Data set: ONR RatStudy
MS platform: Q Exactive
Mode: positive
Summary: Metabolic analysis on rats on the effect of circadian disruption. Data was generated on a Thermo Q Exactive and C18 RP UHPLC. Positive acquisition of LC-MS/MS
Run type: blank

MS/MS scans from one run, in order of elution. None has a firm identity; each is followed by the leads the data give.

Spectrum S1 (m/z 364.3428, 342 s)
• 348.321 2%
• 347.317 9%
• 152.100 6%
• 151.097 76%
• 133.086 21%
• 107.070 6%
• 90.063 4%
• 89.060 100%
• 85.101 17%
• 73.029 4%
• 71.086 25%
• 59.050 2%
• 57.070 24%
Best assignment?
Likely 2-[2-(2-tetradecoxyethoxy)ethoxy]ethanol, CCCCCCCCCCCCCCOCCOCCOCCO or a close isomer (C20H42O4, [M+NH4]+). Estimated probability 0.71.
Peak formulas, by exact mass: m/z 57.070 C4H9+ | m/z 71.086 C5H11+ | m/z 73.029 C3H5O2+ | m/z 85.101 C6H13+ | m/z 107.070 C4H11O3+ | m/z 151.097 C6H15O4+ | m/z 347.317 C20H43O4+ (NH3 lost)
Possible structures for C20H42O4 [M+NH4]+ (probability): 2-[2-(2-tetradecoxyethoxy)ethoxy]ethanol, CCCCCCCCCCCCCCOCCOCCOCCO, p=0.71 | none of these, p=0.29

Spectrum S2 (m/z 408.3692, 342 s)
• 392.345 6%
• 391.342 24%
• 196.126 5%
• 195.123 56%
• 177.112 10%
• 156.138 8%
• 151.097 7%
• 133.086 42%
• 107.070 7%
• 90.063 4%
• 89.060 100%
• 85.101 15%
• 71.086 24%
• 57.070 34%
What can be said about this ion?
[M+NH4]+ of C22H46O5; a weak lead is 2-[2-[2-(2-tetradecoxyethoxy)ethoxy]ethoxy]ethanol, CCCCCCCCCCCCCCOCCOCCOCCOCCO or something close to it. Estimated probability 0.69.
Peak formulas, by exact mass: m/z 57.070 C4H9+ | m/z 71.086 C5H11+ | m/z 85.101 C6H13+ | m/z 107.070 C4H11O3+ | m/z 151.097 C6H15O4+ | m/z 156.138 C9H18NO+ | m/z 195.123 C8H19O5+ | m/z 391.342 C22H47O5+ (NH3 lost)
Possible structures for C22H46O5 [M+NH4]+ (probability): 2-[2-[2-(2-tetradecoxyethoxy)ethoxy]ethoxy]ethanol, CCCCCCCCCCCCCCOCCOCCOCCOCCO, p=0.69 | none of these, p=0.31

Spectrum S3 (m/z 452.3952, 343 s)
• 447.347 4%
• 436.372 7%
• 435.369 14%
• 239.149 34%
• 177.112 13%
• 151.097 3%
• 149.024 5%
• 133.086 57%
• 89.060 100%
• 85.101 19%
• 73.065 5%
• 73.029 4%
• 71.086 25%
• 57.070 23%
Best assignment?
[M+NH4]+ of C24H50O6; a weak lead is CCCCCCCCCCCCCCOCCOCCOCCOCCOCCO or something close to it. Class: Organooxygen compounds. Estimated probability 0.67.
Peak formulas, by exact mass: m/z 57.070 C4H9+ | m/z 71.086 C5H11+ | m/z 73.065 C4H9O+ | m/z 85.101 C6H13+ | m/z 239.149 C10H23O6+ | m/z 435.369 C24H51O6+ (NH3 lost)
Possible structures for C24H50O6 [M+NH4]+ (probability): CCCCCCCCCCCCCCOCCOCCOCCOCCOCCO, p=0.67 | none of these, p=0.33

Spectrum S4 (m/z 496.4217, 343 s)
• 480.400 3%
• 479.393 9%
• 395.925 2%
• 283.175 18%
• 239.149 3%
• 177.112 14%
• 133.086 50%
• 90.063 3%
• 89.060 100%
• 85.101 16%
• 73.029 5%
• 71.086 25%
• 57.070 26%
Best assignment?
[M+NH4]+ of C26H54O7; a weak lead is 3,6,9,12,15,18-Hexaoxadotriacontan-1-ol, CCCCCCCCCCCCCCOCCOCCOCCOCCOCCOCCO or something close to it. Class: Organooxygen compounds. Estimated probability 0.59.
Peak formulas, by exact mass: m/z 57.070 C4H9+ | m/z 71.086 C5H11+ | m/z 73.029 C3H5O2+ | m/z 85.101 C6H13+ | m/z 283.175 C12H27O7+ | m/z 479.393 C26H55O7+ (NH3 lost)
Possible structures for C26H54O7 [M+NH4]+ (probability): 3,6,9,12,15,18-Hexaoxadotriacontan-1-ol, CCCCCCCCCCCCCCOCCOCCOCCOCCOCCOCCO, p=0.59 | none of these, p=0.41

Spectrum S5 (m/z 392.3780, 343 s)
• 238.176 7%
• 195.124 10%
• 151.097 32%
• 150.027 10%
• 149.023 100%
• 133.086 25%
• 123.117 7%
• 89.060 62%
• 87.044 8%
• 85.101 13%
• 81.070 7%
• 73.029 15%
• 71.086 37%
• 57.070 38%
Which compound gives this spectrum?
Low-mass fragments fit 123.117 C9H15+, 89.060 C4H9O2+, 87.044 C4H7O2+, 85.101 C6H13+, 81.070 C6H9+, 73.029 C3H5O2+, 71.086 C5H11+, 57.070 C4H9+. Possible markers: 89.060 (polyethylene glycol unit). No confident formula. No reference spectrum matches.

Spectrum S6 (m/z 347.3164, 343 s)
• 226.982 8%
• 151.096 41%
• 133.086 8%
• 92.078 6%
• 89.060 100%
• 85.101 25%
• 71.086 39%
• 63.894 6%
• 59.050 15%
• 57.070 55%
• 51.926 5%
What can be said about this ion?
Likely 2-[2-(2-tetradecoxyethoxy)ethoxy]ethanol, CCCCCCCCCCCCCCOCCOCCOCCO or a close isomer (C20H42O4, [M+H]+). Estimated probability 0.70.
Peak formulas, by exact mass: m/z 57.070 C4H9+ | m/z 59.050 C3H7O+ | m/z 71.086 C5H11+ | m/z 85.101 C6H13+ | m/z 151.096 C6H15O4+ (C14H28 lost)
Possible structures for C20H42O4 [M+H]+ (probability): 2-[2-(2-tetradecoxyethoxy)ethoxy]ethanol, CCCCCCCCCCCCCCOCCOCCOCCO, p=0.70 | none of these, p=0.30

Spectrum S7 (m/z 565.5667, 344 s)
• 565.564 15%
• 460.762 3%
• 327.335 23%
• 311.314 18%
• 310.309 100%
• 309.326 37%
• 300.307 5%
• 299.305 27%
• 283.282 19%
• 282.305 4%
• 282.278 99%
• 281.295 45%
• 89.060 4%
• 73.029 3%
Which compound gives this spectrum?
Likely N-[2-(hexadecanoylamino)ethyl]octadecanamide, CCCCCCCCCCCCCCCCCC(=O)NCCNC(=O)CCCCCCCCCCCCCCC or a close isomer (C36H72N2O2, [M+H]+). Class: Fatty Acyls. Estimated probability 0.73.
Peak formulas, by exact mass: m/z 281.295 C18H37N2+ | m/z 282.278 C18H36NO+ | m/z 299.305 C18H39N2O+ | m/z 309.326 C20H41N2+ | m/z 310.309 C20H40NO+ | m/z 327.335 C20H43N2O+ | m/z 565.564 C36H73N2O2+ (precursor)
Possible structures for C36H72N2O2 [M+H]+ (probability): N-[2-(hexadecanoylamino)ethyl]octadecanamide, CCCCCCCCCCCCCCCCCC(=O)NCCNC(=O)CCCCCCCCCCCCCCC, p=0.73 | none of these, p=0.27

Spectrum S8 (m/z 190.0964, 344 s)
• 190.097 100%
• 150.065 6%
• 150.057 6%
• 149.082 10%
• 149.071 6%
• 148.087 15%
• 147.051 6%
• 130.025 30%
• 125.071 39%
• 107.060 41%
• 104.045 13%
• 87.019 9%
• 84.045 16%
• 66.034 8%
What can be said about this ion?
Likely formula C10H11N3O ([M+H]+, ion C10H12N3O+). A better scan would help confirm this. Estimated probability 0.82.
Peak formulas, by exact mass: m/z 66.034 C4H4N+ (C6H8N2O lost) | m/z 84.045 C4H6NO+ (C6H6N2 lost) | m/z 107.060 C6H7N2+ (C4H5NO lost) | m/z 125.071 C6H9N2O+ (C4H3N lost) | m/z 148.087 C8H10N3+ (C2H2O lost) | m/z 149.071 C8H9N2O+ (C2H3N lost) | m/z 190.097 C10H12N3O+ (precursor)
Possible structures for C10H11N3O [M+H]+ (probability): Cc1cc(C)n2c(=O)cc(C)nc2n1 (in silico), p=0.18 | none of these, p=0.82

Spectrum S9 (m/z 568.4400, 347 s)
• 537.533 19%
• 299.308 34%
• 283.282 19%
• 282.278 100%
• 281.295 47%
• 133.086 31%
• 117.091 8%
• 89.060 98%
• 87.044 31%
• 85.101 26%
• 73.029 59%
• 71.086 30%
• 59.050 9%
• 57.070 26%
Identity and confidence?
Ion formula C29H62NO9+; adduct and structure open. A better scan would help confirm this. Estimated probability 0.97.
Peak formulas, by exact mass: m/z 57.070 C4H9+ | m/z 59.050 C3H7O+ | m/z 71.086 C5H11+ | m/z 73.029 C3H5O2+ | m/z 85.101 C6H13+ | m/z 87.044 C4H7O2+ | m/z 89.060 C4H9O2+ | m/z 117.091 C6H13O2+ | m/z 133.086 C6H13O3+ | m/z 282.278 C18H36NO+

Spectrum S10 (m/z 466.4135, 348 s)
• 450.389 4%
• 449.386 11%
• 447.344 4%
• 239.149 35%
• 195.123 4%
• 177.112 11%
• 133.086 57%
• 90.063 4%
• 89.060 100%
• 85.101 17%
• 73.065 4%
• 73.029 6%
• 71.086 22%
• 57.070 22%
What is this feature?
Likely formula C25H52O6 ([M+NH4]+, ion C25H56NO6+). A better scan would help confirm this. Estimated probability 0.81.
Peak formulas, by exact mass: m/z 57.070 C4H9+ | m/z 71.086 C5H11+ | m/z 73.029 C3H5O2+ | m/z 85.101 C6H13+ | m/z 195.123 C8H19O5+ | m/z 239.149 C10H23O6+ | m/z 449.386 C25H53O6+ (NH3 lost)
Possible structures for C25H52O6 [M+NH4]+ (probability): CCCCCCCCCCCCCCCOCCOCCOCCOCCOCCO, p=0.43 | none of these, p=0.57

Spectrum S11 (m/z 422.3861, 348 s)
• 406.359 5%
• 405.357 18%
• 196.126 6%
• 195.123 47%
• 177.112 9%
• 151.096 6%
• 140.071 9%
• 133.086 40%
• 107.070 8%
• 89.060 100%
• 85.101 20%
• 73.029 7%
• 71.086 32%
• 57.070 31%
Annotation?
Likely formula C23H48O5 ([M+NH4]+, ion C23H52NO5+). A better scan would help confirm this. Estimated probability 0.74.
Peak formulas, by exact mass: m/z 57.070 C4H9+ | m/z 71.086 C5H11+ | m/z 73.029 C3H5O2+ | m/z 85.101 C6H13+ | m/z 107.070 C4H11O3+ | m/z 151.096 C6H15O4+ | m/z 195.123 C8H19O5+ | m/z 405.357 C23H49O5+ (NH3 lost)
Possible structures for C23H48O5 [M+NH4]+ (probability): 2-[2-[2-(2-pentadecoxyethoxy)ethoxy]ethoxy]ethanol, CCCCCCCCCCCCCCCOCCOCCOCCOCCO, p=0.34 | none of these, p=0.66

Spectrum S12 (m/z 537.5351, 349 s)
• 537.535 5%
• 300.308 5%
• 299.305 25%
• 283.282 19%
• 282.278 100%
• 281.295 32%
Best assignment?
[M+H]+ of C34H68N2O2; a weak lead is N-[2-(hexadecanoylamino)ethyl]hexadecanamide, CCCCCCCCCCCCCCCC(=O)NCCNC(=O)CCCCCCCCCCCCCCC or something close to it. Estimated probability 0.68.
Peak formulas, by exact mass: m/z 281.295 C18H37N2+ | m/z 282.278 C18H36NO+ | m/z 299.305 C18H39N2O+ | m/z 537.535 C34H69N2O2+ (precursor)
Possible structures for C34H68N2O2 [M+H]+ (probability): N-[2-(hexadecanoylamino)ethyl]hexadecanamide, CCCCCCCCCCCCCCCC(=O)NCCNC(=O)CCCCCCCCCCCCCCC, p=0.68 | none of these, p=0.32

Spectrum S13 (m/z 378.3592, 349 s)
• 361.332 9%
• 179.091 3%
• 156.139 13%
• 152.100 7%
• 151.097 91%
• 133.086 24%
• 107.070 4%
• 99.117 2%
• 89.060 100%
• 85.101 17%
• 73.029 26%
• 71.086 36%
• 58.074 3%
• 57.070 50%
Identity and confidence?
Likely 2-[2-(2-pentadecoxyethoxy)ethoxy]ethanol, CCCCCCCCCCCCCCCOCCOCCOCCO or a close isomer (C21H44O4, [M+NH4]+). Class: Organooxygen compounds. Estimated probability 0.70.
Peak formulas, by exact mass: m/z 57.070 C4H9+ | m/z 71.086 C5H11+ | m/z 73.029 C3H5O2+ | m/z 85.101 C6H13+ | m/z 151.097 C6H15O4+ | m/z 156.139 C9H18NO+ | m/z 361.332 C21H45O4+ (NH3 lost)
Possible structures for C21H44O4 [M+NH4]+ (probability): 2-[2-(2-pentadecoxyethoxy)ethoxy]ethanol, CCCCCCCCCCCCCCCOCCOCCOCCO, p=0.70 | none of these, p=0.30

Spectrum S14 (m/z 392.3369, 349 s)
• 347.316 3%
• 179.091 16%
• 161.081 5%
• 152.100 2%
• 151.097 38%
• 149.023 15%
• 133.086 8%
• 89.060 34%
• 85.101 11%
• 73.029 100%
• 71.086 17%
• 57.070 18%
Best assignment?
Likely formula C21H42O5 ([M+NH4]+, ion C21H46NO5+). Estimated probability 0.73.
Peak formulas, by exact mass: m/z 57.070 C4H9+ | m/z 71.086 C5H11+ | m/z 73.029 C3H5O2+ | m/z 85.101 C6H13+ | m/z 151.097 C6H15O4+ | m/z 161.081 C7H13O4+ | m/z 179.091 C7H15O5+
Possible structures for C21H42O5 [M+NH4]+ (probability): CCCCCCCCCCCCCCOCCOCCOCCOC=O (in silico), p=0.17 | none of these, p=0.83

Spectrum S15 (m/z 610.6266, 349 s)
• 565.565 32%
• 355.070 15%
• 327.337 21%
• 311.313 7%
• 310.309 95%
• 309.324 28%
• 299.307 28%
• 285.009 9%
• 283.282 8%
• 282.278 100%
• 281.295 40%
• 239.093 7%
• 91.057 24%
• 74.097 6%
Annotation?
Best ion formula, uncertain: C38H80N3O2+. Another ion of the same compound would help confirm this. Estimated probability 0.77.
Peak formulas, by exact mass: m/z 74.097 C4H12N+ | m/z 281.295 C18H37N2+ | m/z 282.278 C18H36NO+ | m/z 299.307 C18H39N2O+ | m/z 309.324 C20H41N2+ | m/z 310.309 C20H40NO+ | m/z 327.337 C20H43N2O+ | m/z 565.565 C36H73N2O2+ (C2H7N lost)

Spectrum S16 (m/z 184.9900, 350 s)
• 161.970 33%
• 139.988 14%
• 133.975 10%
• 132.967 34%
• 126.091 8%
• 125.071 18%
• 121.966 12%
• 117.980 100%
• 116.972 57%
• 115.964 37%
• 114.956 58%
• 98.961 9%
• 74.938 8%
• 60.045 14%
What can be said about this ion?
Likely inorganic or metal-containing ion. Estimated probability 0.80.

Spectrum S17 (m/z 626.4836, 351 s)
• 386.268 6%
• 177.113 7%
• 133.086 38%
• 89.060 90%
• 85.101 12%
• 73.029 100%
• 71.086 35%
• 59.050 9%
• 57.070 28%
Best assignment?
Best ion formula, uncertain: C32H68NO10+. Estimated probability 0.61.
Peak formulas, by exact mass: m/z 57.070 C4H9+ | m/z 59.050 C3H7O+ | m/z 71.086 C5H11+ | m/z 73.029 C3H5O2+ | m/z 85.101 C6H13+ | m/z 89.060 C4H9O2+ | m/z 133.086 C6H13O3+ | m/z 177.113 C8H17O4+
Possible structures for C32H64O10 [M+NH4]+ (probability): CCCCCCCCCCCCCCCC(=O)OCCOCCOCCOCCOCCOCCOCCOCCO, p=0.08 | CCCCCCCCCCCCCOCCOCCOCCOCCOCCOCCOCCOCCC(=O)OCC, p=0.05 | none of these, p=0.87

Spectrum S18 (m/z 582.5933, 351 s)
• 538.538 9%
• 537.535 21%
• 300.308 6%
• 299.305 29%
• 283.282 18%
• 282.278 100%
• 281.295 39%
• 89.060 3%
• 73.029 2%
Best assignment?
Best ion formula, uncertain: C36H76N3O2+. Estimated probability 0.58.
Peak formulas, by exact mass: m/z 281.295 C18H37N2+ | m/z 282.278 C18H36NO+ | m/z 299.305 C18H39N2O+ | m/z 537.535 C34H69N2O2+ (C2H7N lost)
Possible structures for C36H72N2O2 [M+NH4]+ (probability): N-[2-(hexadecanoylamino)ethyl]octadecanamide, CCCCCCCCCCCCCCCCCC(=O)NCCNC(=O)CCCCCCCCCCCCCCC, p=0.16 | none of these, p=0.84

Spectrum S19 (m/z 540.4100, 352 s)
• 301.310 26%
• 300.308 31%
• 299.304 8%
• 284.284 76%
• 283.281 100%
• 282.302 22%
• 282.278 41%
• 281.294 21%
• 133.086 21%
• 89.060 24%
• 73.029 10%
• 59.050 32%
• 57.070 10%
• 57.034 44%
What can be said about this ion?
Best ion formula, uncertain: C27H58NO9+. This spectrum alone may not be enough to confirm it.

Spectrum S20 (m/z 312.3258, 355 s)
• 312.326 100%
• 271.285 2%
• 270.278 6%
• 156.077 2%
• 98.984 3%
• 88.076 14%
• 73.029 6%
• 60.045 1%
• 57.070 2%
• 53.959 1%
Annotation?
Best ion formula, uncertain: C20H42NO+. A better scan would help confirm this. Estimated probability 0.89.
Peak formulas, by exact mass: m/z 57.070 C4H9+ | m/z 60.045 C2H6NO+ | m/z 88.076 C4H10NO+ | m/z 270.278 C17H36NO+ (C3H6 lost) | m/z 312.326 C20H42NO+ (precursor)
Possible structures for C20H41NO [M+H]+ (probability): 4-hexadecylmorpholine, CCCCCCCCCCCCCCCCN1CCOCC1, p=0.10 | Icosanamide, CCCCCCCCCCCCCCCCCCCC(N)=O, p=0.03 | none of these, p=0.87

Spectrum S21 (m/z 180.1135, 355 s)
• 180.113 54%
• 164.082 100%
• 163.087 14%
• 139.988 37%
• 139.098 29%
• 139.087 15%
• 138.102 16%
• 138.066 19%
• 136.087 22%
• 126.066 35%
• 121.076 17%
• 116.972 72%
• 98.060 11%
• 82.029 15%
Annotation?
Best ion formula, uncertain: C9H14N3O+. Estimated probability 0.81.
Peak formulas, by exact mass: m/z 82.029 C4H4NO+ (C5H10N2 lost) | m/z 98.060 C5H8NO+ (C4H6N2 lost) | m/z 121.076 C7H9N2+ (C2H5NO lost) | m/z 126.066 C5H8N3O+ (C4H6 lost) | m/z 136.087 C7H10N3+ (C2H4O lost) | m/z 138.066 C6H8N3O+ (C3H6 lost) | m/z 138.102 C7H12N3+ (C2H2O lost) | m/z 139.087 C7H11N2O+ (C2H3N lost) | m/z 163.087 C9H11N2O+ (NH3 lost) | m/z 164.082 C8H10N3O+ (CH4 lost) | m/z 180.113 C9H14N3O+ (precursor)

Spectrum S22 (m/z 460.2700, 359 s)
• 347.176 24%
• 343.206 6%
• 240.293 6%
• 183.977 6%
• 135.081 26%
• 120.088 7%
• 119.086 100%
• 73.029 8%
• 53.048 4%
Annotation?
Best ion formula, uncertain: C27H34N5O2+. A better scan would help confirm this. Estimated probability 0.77.
Peak formulas, by exact mass: m/z 73.029 C3H5O2+ | m/z 119.086 C9H11+ | m/z 135.081 C9H11O+ | m/z 347.176 C22H23N2O2+ (C5H11N3 lost)

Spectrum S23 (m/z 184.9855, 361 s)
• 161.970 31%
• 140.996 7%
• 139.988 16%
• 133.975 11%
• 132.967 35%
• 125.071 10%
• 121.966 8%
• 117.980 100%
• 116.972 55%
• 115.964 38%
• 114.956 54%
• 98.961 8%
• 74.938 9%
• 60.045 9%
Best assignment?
Likely inorganic or metal-containing ion. Estimated probability 0.80.

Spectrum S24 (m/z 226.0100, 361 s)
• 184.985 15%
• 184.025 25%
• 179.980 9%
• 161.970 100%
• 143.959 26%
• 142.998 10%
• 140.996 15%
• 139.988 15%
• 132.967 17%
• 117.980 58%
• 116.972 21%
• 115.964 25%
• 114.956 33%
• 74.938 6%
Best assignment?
Likely inorganic or metal-containing ion. Estimated probability 0.80.

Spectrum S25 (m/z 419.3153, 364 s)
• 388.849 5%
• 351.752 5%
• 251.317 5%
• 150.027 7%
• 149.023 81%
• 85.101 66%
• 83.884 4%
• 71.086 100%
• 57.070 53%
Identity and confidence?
Likely formula C26H42O4 ([M+H]+, ion C26H43O4+). Class: Benzene and substituted derivatives. Estimated probability 0.98.
Peak formulas, by exact mass: m/z 57.070 C4H9+ | m/z 71.086 C5H11+ | m/z 85.101 C6H13+ | m/z 149.023 C8H5O3+
Possible structures for C26H42O4 [M+H]+ (probability): Diisononyl phthalate, CC(C)CCCCCCOC(=O)c1ccccc1C(=O)OCCCCCCC(C)C, p=0.30 | Bis(3,5,5-trimethylhexyl) phthalate, CC(CCOC(=O)c1ccccc1C(=O)OCCC(C)CC(C)(C)C)CC(C)(C)C, p=0.05 | bis(2,4-dimethylheptyl) benzene-1,2-dicarboxylate, CCCC(C)CC(C)COC(=O)c1ccccc1C(=O)OCC(C)CC(C)CCC, p=0.03 | none of these, p=0.62

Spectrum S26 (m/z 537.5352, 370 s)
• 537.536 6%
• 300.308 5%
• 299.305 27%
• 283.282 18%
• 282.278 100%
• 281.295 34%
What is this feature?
[M+H]+ of C34H68N2O2; a weak lead is N-[2-(hexadecanoylamino)ethyl]hexadecanamide, CCCCCCCCCCCCCCCC(=O)NCCNC(=O)CCCCCCCCCCCCCCC or something close to it. Estimated probability 0.68.
Peak formulas, by exact mass: m/z 281.295 C18H37N2+ | m/z 282.278 C18H36NO+ | m/z 299.305 C18H39N2O+ | m/z 537.536 C34H69N2O2+ (precursor)
Possible structures for C34H68N2O2 [M+H]+ (probability): N-[2-(hexadecanoylamino)ethyl]hexadecanamide, CCCCCCCCCCCCCCCC(=O)NCCNC(=O)CCCCCCCCCCCCCCC, p=0.68 | none of these, p=0.32

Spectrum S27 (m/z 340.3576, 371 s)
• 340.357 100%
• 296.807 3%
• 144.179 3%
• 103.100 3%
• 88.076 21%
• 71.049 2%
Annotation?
Best ion formula, uncertain: C22H46NO+. Estimated probability 0.77.
Peak formulas, by exact mass: m/z 71.049 C4H7O+ | m/z 88.076 C4H10NO+ | m/z 340.357 C22H46NO+ (precursor)
Possible structures for C22H45NO [M+H]+ (probability): 4-octadecylmorpholine, CCCCCCCCCCCCCCCCCCN1CCOCC1, p=0.12 | Docosanamide, CCCCCCCCCCCCCCCCCCCCCC(N)=O, p=0.04 | none of these, p=0.84

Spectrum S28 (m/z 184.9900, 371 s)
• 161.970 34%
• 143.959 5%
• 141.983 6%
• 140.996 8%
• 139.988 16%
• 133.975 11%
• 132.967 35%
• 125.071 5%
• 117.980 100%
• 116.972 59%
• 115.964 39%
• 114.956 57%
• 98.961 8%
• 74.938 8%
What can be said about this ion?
Likely inorganic or metal-containing ion. Estimated probability 0.80.

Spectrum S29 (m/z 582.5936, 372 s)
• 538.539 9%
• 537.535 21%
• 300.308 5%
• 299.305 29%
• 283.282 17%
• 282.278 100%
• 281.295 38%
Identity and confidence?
Likely N-[2-(hexadecanoylamino)ethyl]octadecanamide, CCCCCCCCCCCCCCCCCC(=O)NCCNC(=O)CCCCCCCCCCCCCCC or a close isomer (C36H72N2O2, [M+NH4]+). Estimated probability 0.72.
Peak formulas, by exact mass: m/z 281.295 C18H37N2+ | m/z 282.278 C18H36NO+ | m/z 299.305 C18H39N2O+ | m/z 537.535 C34H69N2O2+ (C2H7N lost)
Possible structures for C36H72N2O2 [M+NH4]+ (probability): N-[2-(hexadecanoylamino)ethyl]octadecanamide, CCCCCCCCCCCCCCCCCC(=O)NCCNC(=O)CCCCCCCCCCCCCCC, p=0.72 | none of these, p=0.28
